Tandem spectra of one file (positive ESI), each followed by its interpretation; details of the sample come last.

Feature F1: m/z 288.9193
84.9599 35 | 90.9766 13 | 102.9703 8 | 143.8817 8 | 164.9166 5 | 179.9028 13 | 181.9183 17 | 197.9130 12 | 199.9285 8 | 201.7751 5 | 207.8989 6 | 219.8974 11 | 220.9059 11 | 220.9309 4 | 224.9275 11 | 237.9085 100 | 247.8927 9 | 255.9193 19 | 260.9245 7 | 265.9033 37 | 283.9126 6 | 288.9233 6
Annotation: Reads as inorganic or metal-containing ion. Confidence 0.80. Retention 1031 s.

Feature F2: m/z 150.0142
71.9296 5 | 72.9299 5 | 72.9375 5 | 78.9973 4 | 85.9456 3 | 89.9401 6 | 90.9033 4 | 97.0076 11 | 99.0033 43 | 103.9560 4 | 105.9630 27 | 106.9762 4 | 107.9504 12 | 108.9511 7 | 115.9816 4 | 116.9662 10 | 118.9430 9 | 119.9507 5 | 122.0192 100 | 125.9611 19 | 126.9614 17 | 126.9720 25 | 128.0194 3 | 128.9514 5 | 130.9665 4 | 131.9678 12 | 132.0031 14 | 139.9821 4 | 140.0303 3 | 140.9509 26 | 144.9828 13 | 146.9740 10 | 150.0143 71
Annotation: Reads as inorganic or metal-containing ion. Confidence 0.80. Retention 1035 s.

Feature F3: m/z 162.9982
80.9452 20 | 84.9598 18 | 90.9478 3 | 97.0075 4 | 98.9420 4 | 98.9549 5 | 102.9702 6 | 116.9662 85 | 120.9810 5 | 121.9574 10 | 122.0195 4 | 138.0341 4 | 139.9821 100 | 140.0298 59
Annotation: Reads as inorganic or metal-containing ion. Confidence 0.80. Retention 1036 s.

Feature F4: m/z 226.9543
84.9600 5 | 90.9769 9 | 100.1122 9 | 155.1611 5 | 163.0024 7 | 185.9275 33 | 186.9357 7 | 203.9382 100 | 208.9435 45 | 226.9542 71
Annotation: Reads as inorganic or metal-containing ion. Confidence 0.80. Retention 1031 s.

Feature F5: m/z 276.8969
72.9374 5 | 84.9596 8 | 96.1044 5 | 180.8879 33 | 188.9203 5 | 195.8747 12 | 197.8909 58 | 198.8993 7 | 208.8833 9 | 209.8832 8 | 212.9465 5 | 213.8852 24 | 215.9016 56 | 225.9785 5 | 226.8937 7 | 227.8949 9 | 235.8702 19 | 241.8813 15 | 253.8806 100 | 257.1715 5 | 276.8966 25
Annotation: Reads as inorganic or metal-containing ion. Confidence 0.80. Retention 1030 s.

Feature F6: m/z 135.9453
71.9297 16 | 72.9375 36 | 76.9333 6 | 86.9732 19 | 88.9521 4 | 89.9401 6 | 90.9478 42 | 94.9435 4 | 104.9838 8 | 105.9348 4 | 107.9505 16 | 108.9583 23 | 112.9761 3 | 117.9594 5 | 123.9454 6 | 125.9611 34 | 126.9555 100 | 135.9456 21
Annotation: Reads as inorganic or metal-containing ion. Confidence 0.80. Retention 1033 s.

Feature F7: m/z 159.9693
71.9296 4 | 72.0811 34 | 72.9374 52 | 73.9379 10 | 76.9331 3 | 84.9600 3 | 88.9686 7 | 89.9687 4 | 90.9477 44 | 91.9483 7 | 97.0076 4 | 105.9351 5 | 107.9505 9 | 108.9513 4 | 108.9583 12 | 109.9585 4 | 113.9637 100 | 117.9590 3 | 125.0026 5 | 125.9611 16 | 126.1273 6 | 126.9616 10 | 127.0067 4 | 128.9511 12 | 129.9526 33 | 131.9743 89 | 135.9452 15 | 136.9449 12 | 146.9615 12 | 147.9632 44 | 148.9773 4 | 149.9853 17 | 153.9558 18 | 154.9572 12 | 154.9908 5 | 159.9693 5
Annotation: Reads as inorganic or metal-containing ion. Confidence 0.80. Retention 1030 s.

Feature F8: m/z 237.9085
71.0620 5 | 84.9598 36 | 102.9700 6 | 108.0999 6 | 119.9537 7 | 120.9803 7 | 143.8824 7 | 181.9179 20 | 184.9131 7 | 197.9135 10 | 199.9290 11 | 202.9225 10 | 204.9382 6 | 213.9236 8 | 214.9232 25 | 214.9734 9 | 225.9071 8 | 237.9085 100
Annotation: Reads as inorganic or metal-containing ion. Confidence 0.65. Retention 1035 s.

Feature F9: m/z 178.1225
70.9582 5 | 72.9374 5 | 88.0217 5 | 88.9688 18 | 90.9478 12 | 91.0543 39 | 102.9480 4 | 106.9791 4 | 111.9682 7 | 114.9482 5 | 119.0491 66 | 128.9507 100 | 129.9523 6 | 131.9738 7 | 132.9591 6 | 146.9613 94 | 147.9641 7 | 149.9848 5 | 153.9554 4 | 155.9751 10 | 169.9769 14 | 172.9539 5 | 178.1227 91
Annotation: Tentative composition C11H16NO+. This spectrum alone may not be enough to confirm it. Much of the strong signal is not assigned to this ion. Retention 1034 s.

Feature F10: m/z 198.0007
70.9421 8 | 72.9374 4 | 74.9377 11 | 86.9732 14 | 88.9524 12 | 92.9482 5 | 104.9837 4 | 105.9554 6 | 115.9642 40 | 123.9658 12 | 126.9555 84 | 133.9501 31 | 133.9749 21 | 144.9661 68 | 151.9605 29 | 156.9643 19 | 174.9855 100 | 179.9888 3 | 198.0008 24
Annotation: Reads as inorganic or metal-containing ion. Confidence 0.80. Retention 1037 s.

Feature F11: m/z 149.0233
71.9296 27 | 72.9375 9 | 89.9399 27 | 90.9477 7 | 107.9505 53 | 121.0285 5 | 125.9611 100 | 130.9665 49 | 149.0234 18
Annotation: Reads as inorganic or metal-containing ion. Confidence 0.80. Retention 1033 s.

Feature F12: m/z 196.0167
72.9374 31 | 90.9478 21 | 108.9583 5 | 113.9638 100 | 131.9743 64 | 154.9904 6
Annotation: Reads as inorganic or metal-containing ion. Confidence 0.80. Retention 1031 s.

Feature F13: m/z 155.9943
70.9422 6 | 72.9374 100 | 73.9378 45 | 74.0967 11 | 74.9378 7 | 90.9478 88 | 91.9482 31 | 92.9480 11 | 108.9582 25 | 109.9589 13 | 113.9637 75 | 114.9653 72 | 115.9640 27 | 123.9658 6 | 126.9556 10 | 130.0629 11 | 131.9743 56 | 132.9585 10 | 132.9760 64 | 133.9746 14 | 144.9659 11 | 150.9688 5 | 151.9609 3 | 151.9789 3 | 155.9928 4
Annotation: Reads as inorganic or metal-containing ion. Confidence 0.80. Retention 1032 s.

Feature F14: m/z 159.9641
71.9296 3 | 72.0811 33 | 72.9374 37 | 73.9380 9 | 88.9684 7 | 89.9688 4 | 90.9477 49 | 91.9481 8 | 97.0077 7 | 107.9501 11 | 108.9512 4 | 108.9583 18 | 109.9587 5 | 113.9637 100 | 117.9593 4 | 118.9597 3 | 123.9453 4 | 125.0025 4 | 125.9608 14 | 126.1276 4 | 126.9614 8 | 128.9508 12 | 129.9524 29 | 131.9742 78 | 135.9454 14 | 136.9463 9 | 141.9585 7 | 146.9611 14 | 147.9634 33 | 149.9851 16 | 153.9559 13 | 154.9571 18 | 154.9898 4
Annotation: Reads as inorganic or metal-containing ion. Confidence 0.80. Retention 1032 s.

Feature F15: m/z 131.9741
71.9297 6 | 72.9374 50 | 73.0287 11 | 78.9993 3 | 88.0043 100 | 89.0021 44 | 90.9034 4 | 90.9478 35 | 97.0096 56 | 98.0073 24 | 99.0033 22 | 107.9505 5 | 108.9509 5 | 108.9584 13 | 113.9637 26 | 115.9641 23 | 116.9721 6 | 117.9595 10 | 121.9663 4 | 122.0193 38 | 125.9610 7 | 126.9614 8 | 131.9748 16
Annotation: Reads as iron adduct ion (FeC2H6NO2+). Confidence 0.97. Retention 1029 s.

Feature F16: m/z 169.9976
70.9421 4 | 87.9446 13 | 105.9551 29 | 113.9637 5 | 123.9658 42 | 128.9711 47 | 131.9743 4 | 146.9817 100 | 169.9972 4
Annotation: Reads as inorganic or metal-containing ion. Confidence 0.80. Retention 1029 s.

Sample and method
Mass spectrometer: Q Exactive
Study design: A mixture of natural products from the NIH collection was analysed by LC-MS on a Q Exactive.
Preparation in this study: Natural products mixture analysed on a Q Exactive with a 10 cm C18 column.
Material: NIH natural products mixture
Method: Q Exactive, C18 column 10 cm
Project: NIH NP mixture UV
Accession: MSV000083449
